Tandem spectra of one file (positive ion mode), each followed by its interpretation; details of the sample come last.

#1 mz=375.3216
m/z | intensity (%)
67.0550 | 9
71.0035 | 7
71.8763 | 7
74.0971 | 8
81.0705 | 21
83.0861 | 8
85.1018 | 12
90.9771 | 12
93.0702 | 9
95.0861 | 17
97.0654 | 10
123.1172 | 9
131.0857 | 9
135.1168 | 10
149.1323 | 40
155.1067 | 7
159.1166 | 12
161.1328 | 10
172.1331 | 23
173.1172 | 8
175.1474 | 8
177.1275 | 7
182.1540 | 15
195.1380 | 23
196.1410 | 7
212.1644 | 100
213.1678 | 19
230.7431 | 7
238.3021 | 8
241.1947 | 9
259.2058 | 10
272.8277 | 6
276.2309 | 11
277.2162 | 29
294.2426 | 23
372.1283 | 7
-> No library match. Tentative formulas, best first: C20H43N2O4+ 0.28. Observed at 3.5 min.

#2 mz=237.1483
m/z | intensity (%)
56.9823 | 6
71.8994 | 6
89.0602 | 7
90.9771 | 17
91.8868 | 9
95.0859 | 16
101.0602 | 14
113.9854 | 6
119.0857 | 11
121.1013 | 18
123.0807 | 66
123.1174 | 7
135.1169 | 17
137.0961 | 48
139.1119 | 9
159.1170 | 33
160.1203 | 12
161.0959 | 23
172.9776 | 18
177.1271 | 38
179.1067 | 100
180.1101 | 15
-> Ion C14H21O3+, likely [M+H]+ of C14H20O3; structure open. (p = 0.78). Observed at 3.6 min.
Peak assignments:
m/z 95.0859 C7H11+ (loss of C7H10O3)
m/z 101.0602 C5H9O2+ (loss of C9H12O)
m/z 119.0857 C9H11+ (loss of C5H10O3)
m/z 121.1013 C9H13+ (loss of C5H8O3)
m/z 123.0807 C8H11O+ (loss of C6H10O2)
m/z 123.1174 C9H15+ (loss of C5H6O3)
m/z 135.1169 C10H15+ (loss of C4H6O3)
m/z 137.0961 C9H13O+ (loss of C5H8O2)
m/z 139.1119 C9H15O+ (loss of C5H6O2)
m/z 159.1170 C12H15+ (loss of C2H6O3)
m/z 161.0959 C11H13O+ (loss of C3H8O2)
m/z 177.1271 C12H17O+ (loss of C2H4O2)
m/z 179.1067 C11H15O2+ (loss of C3H6O)
Possible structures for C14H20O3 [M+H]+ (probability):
CC(=O)C=C(C)C12OOC(C=C1C)CC2(C)C: 47%
CC(=O)C=C(C)C12OC1(C)C1OC1CC2(C)C: 12%
4-[5-(4-oxopentan-2-yl)furan-2-yl]pentan-2-one, CC(=O)CC(C)c1ccc(C(C)CC(C)=O)o1: 10%
not listed: 31%

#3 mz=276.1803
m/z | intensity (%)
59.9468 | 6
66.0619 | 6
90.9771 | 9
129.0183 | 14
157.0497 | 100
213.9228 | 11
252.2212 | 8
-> Best ion formula, uncertain: C13H26NO5+. This scan alone may not settle the call. Much of the strong signal is not assigned to this ion. Observed at 3.6 min.

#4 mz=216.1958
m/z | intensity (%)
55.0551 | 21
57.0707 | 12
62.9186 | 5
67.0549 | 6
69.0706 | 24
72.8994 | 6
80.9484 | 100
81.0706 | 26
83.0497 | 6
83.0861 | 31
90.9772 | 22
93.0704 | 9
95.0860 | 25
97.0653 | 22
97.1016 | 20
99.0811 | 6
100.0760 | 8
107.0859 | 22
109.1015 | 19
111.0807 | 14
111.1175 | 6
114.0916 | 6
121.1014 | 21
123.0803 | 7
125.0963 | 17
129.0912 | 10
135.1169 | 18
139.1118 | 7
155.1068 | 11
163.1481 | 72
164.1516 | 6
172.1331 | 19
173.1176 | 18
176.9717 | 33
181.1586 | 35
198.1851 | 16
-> Ion C12H26NO2+, likely [M+NH4]+ of C12H22O2; structure open. (p = 0.93). Observed at 3.6 min.
Peak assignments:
m/z 55.0551 C4H7+ (loss of C8H19NO2)
m/z 57.0707 C4H9+ (loss of C8H17NO2)
m/z 67.0549 C5H7+ (loss of C7H19NO2)
m/z 69.0706 C5H9+ (loss of C7H17NO2)
m/z 81.0706 C6H9+ (loss of C6H17NO2)
m/z 83.0497 C5H7O+ (loss of C7H19NO)
m/z 83.0861 C6H11+ (loss of C6H15NO2)
m/z 93.0704 C7H9+ (loss of C5H17NO2)
m/z 95.0860 C7H11+ (loss of C5H15NO2)
m/z 97.0653 C6H9O+ (loss of C6H17NO)
m/z 97.1016 C7H13+ (loss of C5H13NO2)
m/z 99.0811 C6H11O+ (loss of C6H15NO)
m/z 107.0859 C8H11+ (loss of C4H15NO2)
m/z 109.1015 C8H13+ (loss of C4H13NO2)
m/z 111.0807 C7H11O+ (loss of C5H15NO)
m/z 111.1175 C8H15+ (loss of C4H11NO2)
m/z 121.1014 C9H13+ (loss of C3H13NO2)
m/z 129.0912 C7H13O2+ (loss of C5H13N)
m/z 135.1169 C10H15+ (loss of C2H11NO2)
m/z 139.1118 C9H15O+ (loss of C3H11NO)
m/z 163.1481 C12H19+ (loss of 2 H2O + NH3)
m/z 172.1331 C9H18NO2+ (loss of C3H8)
m/z 181.1586 C12H21O+ (loss of H2O + NH3)
m/z 198.1851 C12H24NO+ (loss of H2O)
Possible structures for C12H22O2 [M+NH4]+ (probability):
Menthyl acetate, CC(=O)OC1CC(C)CCC1C(C)C: 11%
gamma-Dodecalactone, CCCCCCCCC1CCC(=O)O1: 4%
[(E)-dec-8-enyl] acetate, CC=CCCCCCCCOC(C)=O: 4%
not listed: 81%

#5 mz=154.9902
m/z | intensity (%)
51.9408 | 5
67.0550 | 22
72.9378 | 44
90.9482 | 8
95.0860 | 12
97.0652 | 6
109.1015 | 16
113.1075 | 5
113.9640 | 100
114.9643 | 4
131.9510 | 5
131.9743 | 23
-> Likely iron adduct ion: FeC4H7N2O+. (p = 0.94). Observed at 3.5 min.

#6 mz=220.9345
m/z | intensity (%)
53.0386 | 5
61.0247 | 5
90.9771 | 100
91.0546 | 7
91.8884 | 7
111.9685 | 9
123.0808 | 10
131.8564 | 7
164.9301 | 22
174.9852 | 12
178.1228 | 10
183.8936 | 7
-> Likely inorganic or metal-containing ion. (p = 0.80). Observed at 3.6 min.

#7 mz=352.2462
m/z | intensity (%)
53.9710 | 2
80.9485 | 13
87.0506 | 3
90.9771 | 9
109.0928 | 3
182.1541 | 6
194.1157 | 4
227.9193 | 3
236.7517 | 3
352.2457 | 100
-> Best ion formula, uncertain: C18H35NNaO4+. Another ion of the same compound would help confirm this. Observed at 3.7 min.

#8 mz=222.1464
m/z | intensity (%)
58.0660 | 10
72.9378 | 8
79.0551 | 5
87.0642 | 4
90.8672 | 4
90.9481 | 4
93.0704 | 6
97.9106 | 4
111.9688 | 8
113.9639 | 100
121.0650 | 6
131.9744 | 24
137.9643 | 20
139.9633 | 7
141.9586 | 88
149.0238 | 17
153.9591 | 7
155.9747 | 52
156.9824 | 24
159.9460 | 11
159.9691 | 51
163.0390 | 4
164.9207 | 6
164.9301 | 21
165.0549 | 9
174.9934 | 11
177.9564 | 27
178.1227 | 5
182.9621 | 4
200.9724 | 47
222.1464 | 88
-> Likely inorganic or metal-containing ion. (p = 0.80). Observed at 3.5 min.

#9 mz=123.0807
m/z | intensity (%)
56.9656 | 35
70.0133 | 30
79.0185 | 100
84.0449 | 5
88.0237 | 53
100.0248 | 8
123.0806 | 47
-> Ion C8H11O+, likely [M+H]+ of C8H10O; structure open. Observed at 3.5 min.

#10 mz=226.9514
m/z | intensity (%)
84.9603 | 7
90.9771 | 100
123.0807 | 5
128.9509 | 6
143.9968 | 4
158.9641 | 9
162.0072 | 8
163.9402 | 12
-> Likely inorganic or metal-containing ion. (p = 0.80). Observed at 3.6 min.

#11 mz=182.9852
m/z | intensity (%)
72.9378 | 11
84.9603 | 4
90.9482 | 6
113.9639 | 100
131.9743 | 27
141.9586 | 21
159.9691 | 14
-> Likely inorganic or metal-containing ion. (p = 0.80). Observed at 3.5 min.

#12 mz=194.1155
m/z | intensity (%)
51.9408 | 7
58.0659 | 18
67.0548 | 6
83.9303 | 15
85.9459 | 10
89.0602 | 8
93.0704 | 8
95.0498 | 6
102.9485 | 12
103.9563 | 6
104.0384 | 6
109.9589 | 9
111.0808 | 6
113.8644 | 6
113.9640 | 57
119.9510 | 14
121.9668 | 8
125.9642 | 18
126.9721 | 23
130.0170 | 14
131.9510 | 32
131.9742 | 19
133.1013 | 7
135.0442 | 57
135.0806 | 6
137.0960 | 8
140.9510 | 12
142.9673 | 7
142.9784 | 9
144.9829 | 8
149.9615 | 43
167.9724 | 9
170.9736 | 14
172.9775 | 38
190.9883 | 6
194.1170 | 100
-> Likely inorganic or metal-containing ion. This scan alone may not settle the call. (p = 0.78). Observed at 3.5 min.

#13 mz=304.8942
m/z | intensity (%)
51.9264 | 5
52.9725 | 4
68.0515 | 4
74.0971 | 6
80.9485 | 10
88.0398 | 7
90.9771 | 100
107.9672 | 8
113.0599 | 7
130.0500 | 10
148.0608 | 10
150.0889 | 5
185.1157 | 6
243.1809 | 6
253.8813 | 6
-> Likely inorganic or metal-containing ion. This scan alone may not settle the call. (p = 0.78). Observed at 3.6 min.

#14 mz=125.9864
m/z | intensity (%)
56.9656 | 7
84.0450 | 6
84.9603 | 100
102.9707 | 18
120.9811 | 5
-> Likely calcium adduct ion: CaC3H4NO2+. (p = 0.65). Observed at 3.7 min.

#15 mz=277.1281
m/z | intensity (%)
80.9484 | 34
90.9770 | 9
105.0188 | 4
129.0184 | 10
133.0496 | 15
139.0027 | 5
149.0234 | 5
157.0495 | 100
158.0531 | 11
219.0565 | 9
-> Likely Triethyl citrate, CCOC(=O)CC(O)(CC(=O)OCC)C(=O)OCC (C12H20O7, [M+H]+). Likely class: Carboxylic acids and derivatives. (p = 0.83). Observed at 3.7 min.
Peak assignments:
m/z 105.0188 C3H5O4+ (loss of C9H16O3)
m/z 129.0184 C5H5O4+ (loss of C7H16O3)
m/z 133.0496 C5H9O4+ (loss of C7H12O3)
m/z 149.0234 C8H5O3+ (loss of C4H16O4)
m/z 157.0495 C7H9O4+ (loss of C5H12O3)
Possible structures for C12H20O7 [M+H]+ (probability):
Triethyl citrate, CCOC(=O)CC(O)(CC(=O)OCC)C(=O)OCC: 83%
not listed: 17%

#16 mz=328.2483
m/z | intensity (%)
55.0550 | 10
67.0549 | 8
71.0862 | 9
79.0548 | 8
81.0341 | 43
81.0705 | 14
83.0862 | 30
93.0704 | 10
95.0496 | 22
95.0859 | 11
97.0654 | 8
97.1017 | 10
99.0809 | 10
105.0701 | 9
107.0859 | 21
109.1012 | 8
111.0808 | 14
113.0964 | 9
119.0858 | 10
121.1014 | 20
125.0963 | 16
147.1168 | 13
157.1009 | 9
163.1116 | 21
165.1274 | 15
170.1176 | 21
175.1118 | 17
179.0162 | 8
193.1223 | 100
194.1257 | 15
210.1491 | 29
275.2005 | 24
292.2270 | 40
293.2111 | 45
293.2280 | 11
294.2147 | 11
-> Best ion formula, uncertain: C18H34NO4+. (p = 0.84). Observed at 3.7 min.
Peak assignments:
m/z 55.0550 C4H7+
m/z 67.0549 C5H7+
m/z 71.0862 C5H11+
m/z 79.0548 C6H7+
m/z 81.0341 C5H5O+
m/z 81.0705 C6H9+
m/z 83.0862 C6H11+
m/z 93.0704 C7H9+
m/z 95.0496 C6H7O+
m/z 95.0859 C7H11+
m/z 97.0654 C6H9O+
m/z 97.1017 C7H13+
m/z 99.0809 C6H11O+
m/z 105.0701 C8H9+
m/z 107.0859 C8H11+
m/z 109.1012 C8H13+
m/z 111.0808 C7H11O+
m/z 113.0964 C7H13O+
m/z 119.0858 C9H11+
m/z 121.1014 C9H13+
m/z 125.0963 C8H13O+
m/z 147.1168 C11H15+ (loss of C7H19NO4)
m/z 157.1009 C12H13+ (loss of C6H21NO4)
m/z 163.1116 C11H15O+ (loss of C7H19NO3)
m/z 165.1274 C11H17O+ (loss of C7H17NO3)
m/z 170.1176 C9H16NO2+ (loss of C9H18O2)
m/z 175.1118 C12H15O+ (loss of C6H19NO3)
m/z 210.1491 C12H20NO2+ (loss of C6H14O2)
m/z 275.2005 C18H27O2+ (loss of 2 H2O + NH3)
m/z 292.2270 C18H30NO2+ (loss of 2 H2O)
m/z 293.2111 C18H29O3+ (loss of H2O + NH3)

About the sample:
MS platform: Q Exactive
Study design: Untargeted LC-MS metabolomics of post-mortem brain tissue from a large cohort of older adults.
This injection: run type: blank
Study: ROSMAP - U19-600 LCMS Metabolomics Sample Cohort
